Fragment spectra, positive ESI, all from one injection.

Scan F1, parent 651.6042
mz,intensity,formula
81.0731,3,
147.1164,1,C11H15+
149.1349,1,
179.1805,1,C13H23+
233.2278,1,C17H29+
243.2097,2,C18H27+
251.1944,1,
287.2762,2,
301.2852,1,
313.2889,1,C23H37+
349.3070,1,
363.3257,19,C24H43O2+
369.3513,22,C27H45+
375.3275,4,C25H43O2+
389.3371,1,
443.3904,1,C30H51O2+
485.4288,1,
651.6052,100,C45H79O2+ (precursor)
Call: Tentatively the lipid CE 18:1 (C45H78O2, [M+H]+). Estimated probability 0.59. Observed at 652 s.

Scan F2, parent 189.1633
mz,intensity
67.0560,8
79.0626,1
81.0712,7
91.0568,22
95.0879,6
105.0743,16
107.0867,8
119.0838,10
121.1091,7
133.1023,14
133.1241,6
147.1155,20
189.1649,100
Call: Composition C14H21+; not identified further. This scan alone may not settle the call. Observed at 654 s.

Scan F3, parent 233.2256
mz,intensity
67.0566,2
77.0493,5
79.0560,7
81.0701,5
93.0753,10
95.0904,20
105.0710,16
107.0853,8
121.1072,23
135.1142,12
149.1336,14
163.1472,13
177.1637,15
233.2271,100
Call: Tentative composition C17H29+. This scan alone may not settle the call. Observed at 655 s.

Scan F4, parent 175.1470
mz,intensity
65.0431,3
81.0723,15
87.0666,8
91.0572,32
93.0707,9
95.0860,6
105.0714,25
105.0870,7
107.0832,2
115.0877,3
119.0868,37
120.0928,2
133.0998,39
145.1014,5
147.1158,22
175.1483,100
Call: Composition C13H19+; not identified further. This scan alone may not settle the call. Observed at 657 s.

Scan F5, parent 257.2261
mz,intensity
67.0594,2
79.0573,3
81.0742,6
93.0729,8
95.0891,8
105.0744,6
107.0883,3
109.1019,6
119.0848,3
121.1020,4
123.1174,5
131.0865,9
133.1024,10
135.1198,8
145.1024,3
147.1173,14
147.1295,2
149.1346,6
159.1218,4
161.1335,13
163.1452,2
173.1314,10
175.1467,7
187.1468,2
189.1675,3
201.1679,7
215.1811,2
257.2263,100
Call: Tentatively Androstane-3,17-diol, CC12CCC3C(CCC4CC(O)CCC43C)C1CCC2O (C19H32O2, [M+H-2H2O]+). Observed at 657 s.

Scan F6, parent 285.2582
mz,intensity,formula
109.1174,7,
119.0862,14,C9H11+
123.1174,10,C9H15+
131.0855,10,C10H11+
133.0974,5,
135.1165,19,C10H15+
149.1301,15,
149.1409,3,
159.1182,6,
161.1316,19,C12H17+
175.1478,9,C13H19+
189.1634,12,C14H21+ (loss of C7H12)
203.1756,6,
215.1765,6,
229.1980,5,
285.2575,100,C21H33+ (precursor)
Call: Tentative composition C21H33+. Estimated probability 0.66. Observed at 658 s.

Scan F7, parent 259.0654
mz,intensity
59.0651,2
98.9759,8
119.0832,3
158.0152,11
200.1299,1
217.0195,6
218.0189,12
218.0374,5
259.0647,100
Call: Probably not a sample metabolite as such: iron adduct ion, FeC13H17NO+. Estimated probability 0.67. Observed at 662 s.

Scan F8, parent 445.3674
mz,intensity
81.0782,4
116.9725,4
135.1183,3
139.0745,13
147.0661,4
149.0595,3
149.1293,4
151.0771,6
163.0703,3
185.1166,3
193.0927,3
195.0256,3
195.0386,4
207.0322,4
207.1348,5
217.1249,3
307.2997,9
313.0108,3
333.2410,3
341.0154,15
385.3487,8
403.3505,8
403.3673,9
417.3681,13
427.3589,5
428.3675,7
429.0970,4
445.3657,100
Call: Tentative composition C29H49O3+. Observed at 678 s.

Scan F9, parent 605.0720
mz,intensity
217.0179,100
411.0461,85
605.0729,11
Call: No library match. Formula candidates: C19H26O20P+, score 0.37; C21H21N2O19+, score 0.08. Observed at 687 s.

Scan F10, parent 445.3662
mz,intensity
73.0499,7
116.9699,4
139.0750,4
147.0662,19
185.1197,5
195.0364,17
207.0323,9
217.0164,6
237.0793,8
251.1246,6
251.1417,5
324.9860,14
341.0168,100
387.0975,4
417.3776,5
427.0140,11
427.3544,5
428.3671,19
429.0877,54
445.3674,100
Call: Reads as siloxane background ion. Estimated probability 0.95. Observed at 746 s.

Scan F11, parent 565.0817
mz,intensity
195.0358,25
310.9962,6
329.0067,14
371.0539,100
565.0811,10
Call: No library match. Formula candidates: C16H27N2O16P2+, score 0.21. Observed at 775 s.

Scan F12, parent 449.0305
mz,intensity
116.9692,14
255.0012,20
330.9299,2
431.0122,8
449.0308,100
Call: Reads as inorganic or metal-containing ion. This scan alone may not settle the call. Estimated probability 0.58. Observed at 784 s.

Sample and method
Organism listed for the study: Homo sapiens/Rattus norvegicus
Run details: method: QTOF positive mode
Study: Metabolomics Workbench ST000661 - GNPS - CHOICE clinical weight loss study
